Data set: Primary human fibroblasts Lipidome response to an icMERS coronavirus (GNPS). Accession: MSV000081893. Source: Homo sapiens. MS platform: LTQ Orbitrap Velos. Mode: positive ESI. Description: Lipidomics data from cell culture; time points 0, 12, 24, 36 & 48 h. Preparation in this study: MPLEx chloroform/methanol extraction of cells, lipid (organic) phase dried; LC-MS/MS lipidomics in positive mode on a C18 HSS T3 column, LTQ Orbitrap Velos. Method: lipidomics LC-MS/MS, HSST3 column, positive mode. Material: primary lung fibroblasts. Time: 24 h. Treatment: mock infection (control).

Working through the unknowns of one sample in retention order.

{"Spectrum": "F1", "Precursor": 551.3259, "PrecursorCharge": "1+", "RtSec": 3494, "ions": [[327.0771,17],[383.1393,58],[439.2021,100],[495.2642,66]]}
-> [M+H]+ of C34H47O4P; a weak lead is bis(2,4-ditert-butylphenyl) phenyl phosphate, CC(C)(C)c1ccc(OP(=O)(Oc2ccccc2)Oc2ccc(C(C)(C)C)cc2C(C)(C)C)c(C(C)(C)C)c1 or something close to it. Likely class: Organic phosphoric acids and derivatives.
Peaks: 327.0771 C18H16O4P+; 383.1393 C22H24O4P+; 439.2021 C26H32O4P+; 495.2642 C30H40O4P+
Possible structures for C34H47O4P [M+H]+ (probability): bis(2,4-ditert-butylphenyl) phenyl phosphate, CC(C)(C)c1ccc(OP(=O)(Oc2ccccc2)Oc2ccc(C(C)(C)C)cc2C(C)(C)C)c(C(C)(C)C)c1, p=0.36; not listed, p=0.64

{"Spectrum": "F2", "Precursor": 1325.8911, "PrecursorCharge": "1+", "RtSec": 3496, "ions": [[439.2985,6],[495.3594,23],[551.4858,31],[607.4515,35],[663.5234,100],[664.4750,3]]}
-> Composition C84H127O8P2+; not identified further. This ion alone may not settle the call. Much of the strong signal is not assigned to this ion.

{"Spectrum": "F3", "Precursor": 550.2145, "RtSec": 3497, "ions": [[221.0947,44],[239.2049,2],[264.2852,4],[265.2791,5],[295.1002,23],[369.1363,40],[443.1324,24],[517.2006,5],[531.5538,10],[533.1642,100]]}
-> Reads as siloxane background ion. This scan alone may not settle the call.

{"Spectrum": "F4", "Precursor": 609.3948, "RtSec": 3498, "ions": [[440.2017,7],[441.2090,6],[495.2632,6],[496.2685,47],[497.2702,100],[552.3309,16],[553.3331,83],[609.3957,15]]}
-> Best ion formula, uncertain: C38H56O4P+. What was isolated is the M+2 isotope of that ion.

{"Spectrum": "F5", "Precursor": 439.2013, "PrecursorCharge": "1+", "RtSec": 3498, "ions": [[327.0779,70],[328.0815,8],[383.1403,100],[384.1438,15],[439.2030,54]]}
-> C26H32O4P+; most likely C26H31O4P as [M+H]+. No structure assigned.
Peaks: 327.0779 C18H16O4P+; 383.1403 C22H24O4P+; 439.2030 C26H32O4P+ (precursor)
Possible structures for C26H31O4P [M+H]+ (probability): bis(4-tert-butylphenyl) phenyl phosphate, CC(C)(C)c1ccc(OP(=O)(Oc2ccccc2)Oc2ccc(C(C)(C)C)cc2)cc1, p=0.30; bis(2-tert-butylphenyl) phenyl phosphate, CC(C)(C)c1ccccc1OP(=O)(Oc1ccccc1)Oc1ccccc1C(C)(C)C, p=0.12; (2,4-ditert-butylphenyl) diphenyl phosphate, CC(C)(C)c1ccc(OP(=O)(Oc2ccccc2)Oc2ccccc2)c(C(C)(C)C)c1, p=0.03; not listed, p=0.55

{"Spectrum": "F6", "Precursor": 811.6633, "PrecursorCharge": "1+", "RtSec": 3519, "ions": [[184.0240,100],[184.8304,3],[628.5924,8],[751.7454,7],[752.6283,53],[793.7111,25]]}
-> Best ion formula, uncertain: C47H92N2O6P+. This scan alone may not settle the call.

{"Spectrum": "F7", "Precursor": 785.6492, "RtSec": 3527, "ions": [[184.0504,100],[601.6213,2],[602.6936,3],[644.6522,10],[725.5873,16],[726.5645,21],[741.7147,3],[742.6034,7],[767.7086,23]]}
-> Best ion formula, uncertain: C45H90N2O6P+.

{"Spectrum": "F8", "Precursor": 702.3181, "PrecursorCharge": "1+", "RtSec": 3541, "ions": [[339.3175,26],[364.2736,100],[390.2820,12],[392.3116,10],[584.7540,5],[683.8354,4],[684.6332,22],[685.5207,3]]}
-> Tentative formulas, best first: C39H45FN3O8+ 0.81. Top candidate: [M+H]+ of C39H44FN3O8. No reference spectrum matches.

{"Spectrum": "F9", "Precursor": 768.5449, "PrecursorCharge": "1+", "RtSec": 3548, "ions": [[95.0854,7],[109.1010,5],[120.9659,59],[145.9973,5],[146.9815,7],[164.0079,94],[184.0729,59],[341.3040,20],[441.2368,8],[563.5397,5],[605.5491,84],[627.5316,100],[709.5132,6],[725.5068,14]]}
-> Best ion formula, uncertain: C41H80NNaO8P+. This scan alone may not settle the call.
Peaks: 95.0854 C7H11+; 109.1010 C8H13+; 145.9973 C2H6NNaO3P+; 146.9815 C2H5NaO4P+; 164.0079 C2H8NNaO4P+; 341.3040 C21H41O3+; 441.2368 C21H39NaO6P+; 563.5397 C37H71O3+; 627.5316 C39H72NaO4+; 725.5068 C39H75NaO8P+

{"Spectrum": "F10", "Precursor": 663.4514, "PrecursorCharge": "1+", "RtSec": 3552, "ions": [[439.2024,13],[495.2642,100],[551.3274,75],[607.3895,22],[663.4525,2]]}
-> [M+H]+ of C42H63O4P; probably Tris(2,4-di-tert-butylphenyl)phosphate, CC(C)(C)c1ccc(OP(=O)(Oc2ccc(C(C)(C)C)cc2C(C)(C)C)Oc2ccc(C(C)(C)C)cc2C(C)(C)C)c(C(C)(C)C)c1 or a near isomer. Likely class: Organic phosphoric acids and derivatives.
Peaks: 439.2024 C26H32O4P+; 495.2642 C30H40O4P+; 551.3274 C34H48O4P+; 607.3895 C38H56O4P+; 663.4525 C42H64O4P+ (precursor)
Possible structures for C42H63O4P [M+H]+ (probability): Tris(2,4-di-tert-butylphenyl)phosphate, CC(C)(C)c1ccc(OP(=O)(Oc2ccc(C(C)(C)C)cc2C(C)(C)C)Oc2ccc(C(C)(C)C)cc2C(C)(C)C)c(C(C)(C)C)c1, p=0.40; tris(3,5-ditert-butylphenyl) phosphate, CC(C)(C)c1cc(OP(=O)(Oc2cc(C(C)(C)C)cc(C(C)(C)C)c2)Oc2cc(C(C)(C)C)cc(C(C)(C)C)c2)cc(C(C)(C)C)c1, p=0.04; not listed, p=0.56

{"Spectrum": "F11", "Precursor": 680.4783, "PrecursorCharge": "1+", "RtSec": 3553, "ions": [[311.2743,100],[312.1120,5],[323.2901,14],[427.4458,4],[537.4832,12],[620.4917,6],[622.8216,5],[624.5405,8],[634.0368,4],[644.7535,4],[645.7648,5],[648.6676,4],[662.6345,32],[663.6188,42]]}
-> Best ion formula, uncertain: C42H67NO4P+. This ion alone may not settle the call.
Peaks: 311.2743 C23H35+

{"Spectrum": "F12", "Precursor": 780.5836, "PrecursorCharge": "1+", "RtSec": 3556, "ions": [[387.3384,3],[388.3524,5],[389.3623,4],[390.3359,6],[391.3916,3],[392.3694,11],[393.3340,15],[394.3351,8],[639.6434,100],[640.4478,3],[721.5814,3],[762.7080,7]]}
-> Best ion formula, uncertain: C45H83NO7P+. This scan alone may not settle the call. Much of the strong signal is not assigned to this ion.

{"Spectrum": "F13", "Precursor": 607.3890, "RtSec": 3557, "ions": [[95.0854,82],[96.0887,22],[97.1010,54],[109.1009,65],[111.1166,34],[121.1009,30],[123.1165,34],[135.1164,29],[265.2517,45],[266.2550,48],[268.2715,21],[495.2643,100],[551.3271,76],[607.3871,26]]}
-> C38H56O4P+; most likely C38H55O4P as [M+H]+. No structure assigned.
Peaks: 95.0854 C7H11+; 97.1010 C7H13+; 109.1009 C8H13+; 111.1166 C8H15+; 121.1009 C9H13+; 123.1165 C9H15+; 135.1164 C10H15+; 265.2517 C18H33O+; 495.2643 C30H40O4P+; 551.3271 C34H48O4P+; 607.3871 C38H56O4P+ (precursor)
Possible structures for C38H55O4P [M+H]+ (probability): CC(C)(C)c1ccc(OP(=O)(Oc2ccc(C(C)(C)C)cc2C(C)(C)C)Oc2ccc(C(C)(C)C)cc2C(C)(C)C)cc1 (in silico), p=0.15; (2-tert-butylphenyl) bis(2,4-ditert-butylphenyl) phosphate, CC(C)(C)c1ccc(OP(=O)(Oc2ccccc2C(C)(C)C)Oc2ccc(C(C)(C)C)cc2C(C)(C)C)c(C(C)(C)C)c1, p=0.06; not listed, p=0.79

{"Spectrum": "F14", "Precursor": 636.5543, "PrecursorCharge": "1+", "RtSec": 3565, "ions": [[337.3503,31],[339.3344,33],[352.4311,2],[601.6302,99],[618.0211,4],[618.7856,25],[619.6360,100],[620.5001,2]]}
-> Composition C39H74NO5+; not identified further. This scan alone may not settle the call. Much of the strong signal is not assigned to this ion.

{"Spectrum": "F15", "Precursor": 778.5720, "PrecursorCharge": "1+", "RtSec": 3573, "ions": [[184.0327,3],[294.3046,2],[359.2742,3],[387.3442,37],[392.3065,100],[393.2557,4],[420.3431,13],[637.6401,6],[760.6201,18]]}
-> Composition C45H81NO7P+; not identified further. Likely class: Glycerophospholipids. This scan alone may not settle the call.
Peaks: 387.3442 C23H47O4+

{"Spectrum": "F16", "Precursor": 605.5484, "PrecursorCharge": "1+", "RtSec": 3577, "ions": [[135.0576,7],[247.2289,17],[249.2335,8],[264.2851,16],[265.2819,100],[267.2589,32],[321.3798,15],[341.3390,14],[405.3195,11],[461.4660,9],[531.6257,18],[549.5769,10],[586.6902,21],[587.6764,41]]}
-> Composition C39H73O4+; not identified further. This scan alone may not settle the call.

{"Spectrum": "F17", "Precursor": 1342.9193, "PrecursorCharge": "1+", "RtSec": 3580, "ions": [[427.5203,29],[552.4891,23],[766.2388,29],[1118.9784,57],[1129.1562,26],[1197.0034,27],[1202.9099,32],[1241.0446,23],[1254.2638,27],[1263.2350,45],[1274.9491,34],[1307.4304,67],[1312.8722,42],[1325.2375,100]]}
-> Best ion formula, uncertain: C84H130NO8P2+. This ion alone may not settle the call. Much of the strong signal is not assigned to this ion.

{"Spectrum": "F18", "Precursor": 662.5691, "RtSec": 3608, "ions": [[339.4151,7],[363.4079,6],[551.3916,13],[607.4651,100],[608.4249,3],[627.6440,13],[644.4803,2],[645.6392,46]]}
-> Composition C41H76NO5+; not identified further. This scan alone may not settle the call. Much of the strong signal is not assigned to this ion.

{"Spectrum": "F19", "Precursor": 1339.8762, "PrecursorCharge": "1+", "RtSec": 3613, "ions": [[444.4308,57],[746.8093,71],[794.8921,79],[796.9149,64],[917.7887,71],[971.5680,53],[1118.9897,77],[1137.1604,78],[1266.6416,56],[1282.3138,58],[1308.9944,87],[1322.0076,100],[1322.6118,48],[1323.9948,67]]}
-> Best ion formula, uncertain: C68H127N2O23+. This ion alone may not settle the call. Much of the strong signal is not assigned to this ion.

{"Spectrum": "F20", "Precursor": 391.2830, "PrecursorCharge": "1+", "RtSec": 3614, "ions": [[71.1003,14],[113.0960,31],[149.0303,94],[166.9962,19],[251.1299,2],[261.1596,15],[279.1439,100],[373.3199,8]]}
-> Best ion formula, uncertain: C24H39O4+. Much of the strong signal is not assigned to this ion.

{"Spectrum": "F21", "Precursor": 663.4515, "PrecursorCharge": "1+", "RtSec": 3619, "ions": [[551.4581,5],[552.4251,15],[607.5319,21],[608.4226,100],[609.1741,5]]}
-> Composition C42H64O4P+; not identified further. This scan alone may not settle the call.

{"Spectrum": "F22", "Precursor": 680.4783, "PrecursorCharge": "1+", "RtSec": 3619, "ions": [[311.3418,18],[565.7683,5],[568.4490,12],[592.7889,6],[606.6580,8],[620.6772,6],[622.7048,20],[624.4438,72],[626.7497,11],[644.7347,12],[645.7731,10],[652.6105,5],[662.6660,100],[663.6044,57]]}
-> Best ion formula, uncertain: C42H67NO4P+. This ion alone may not settle the call. Much of the strong signal is not assigned to this ion.

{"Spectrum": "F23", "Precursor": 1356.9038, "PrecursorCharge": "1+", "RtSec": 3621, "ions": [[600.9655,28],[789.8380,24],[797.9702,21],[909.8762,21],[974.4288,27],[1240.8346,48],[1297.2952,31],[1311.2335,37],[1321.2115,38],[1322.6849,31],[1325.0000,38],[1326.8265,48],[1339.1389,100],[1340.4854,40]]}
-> Best ion formula, uncertain: C68H130N3O23+. This ion alone may not settle the call. Much of the strong signal is not assigned to this ion.

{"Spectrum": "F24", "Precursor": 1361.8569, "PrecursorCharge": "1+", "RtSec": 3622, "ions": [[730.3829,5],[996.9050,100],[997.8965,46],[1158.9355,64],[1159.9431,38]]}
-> [M+Na]+ of C68H126N2O23; a weak lead is CCCCCCCCCCCCCC=CC(O)C(COC1OC(CO)C(OC2OC(CO)C(OC3OC(CO)C(O)C(O)C3NC(C)=O)C(OC3OC(CO)C(O)C(O)C3O)C2O)C(O)C1O)NC(=O)CCCCCCCCCCCCCCCCCCCCCCC or something close to it. This scan alone may not settle the call.

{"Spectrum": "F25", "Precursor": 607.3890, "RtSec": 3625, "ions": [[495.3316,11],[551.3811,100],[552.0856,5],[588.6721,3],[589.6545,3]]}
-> Best ion formula, uncertain: C38H56O4P+. This scan alone may not settle the call. Much of the strong signal is not assigned to this ion.

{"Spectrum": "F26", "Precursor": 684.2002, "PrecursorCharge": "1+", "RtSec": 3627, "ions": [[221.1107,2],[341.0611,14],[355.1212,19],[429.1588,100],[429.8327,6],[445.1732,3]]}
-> Reads as siloxane background ion. This scan alone may not settle the call.

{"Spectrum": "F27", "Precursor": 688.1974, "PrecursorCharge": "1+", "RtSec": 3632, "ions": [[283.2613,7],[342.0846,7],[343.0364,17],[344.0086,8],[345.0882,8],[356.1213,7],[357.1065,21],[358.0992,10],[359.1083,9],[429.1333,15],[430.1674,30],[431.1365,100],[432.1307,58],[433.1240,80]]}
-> Tentative formulas, best first: C29H39NO16P+ 0.16. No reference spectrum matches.

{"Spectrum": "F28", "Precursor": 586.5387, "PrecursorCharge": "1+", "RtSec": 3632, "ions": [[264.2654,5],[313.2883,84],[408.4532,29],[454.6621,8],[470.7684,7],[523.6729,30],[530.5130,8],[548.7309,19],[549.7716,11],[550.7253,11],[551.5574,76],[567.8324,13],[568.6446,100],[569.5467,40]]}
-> Best ion formula, uncertain: C35H72NO5+. Much of the strong signal is not assigned to this ion.

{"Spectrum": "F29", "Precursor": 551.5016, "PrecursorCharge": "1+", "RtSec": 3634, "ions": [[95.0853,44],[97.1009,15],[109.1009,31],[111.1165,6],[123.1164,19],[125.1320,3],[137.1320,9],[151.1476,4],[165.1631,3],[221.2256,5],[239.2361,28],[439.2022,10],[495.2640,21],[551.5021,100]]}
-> Composition C35H67O4+; not identified further. Likely class: Glycerolipids.
Peaks: 95.0853 C7H11+; 97.1009 C7H13+; 109.1009 C8H13+; 111.1165 C8H15+; 123.1164 C9H15+; 125.1320 C9H17+; 137.1320 C10H17+; 151.1476 C11H19+; 165.1631 C12H21+; 221.2256 C16H29+; 239.2361 C16H31O+; 551.5021 C35H67O4+ (precursor)
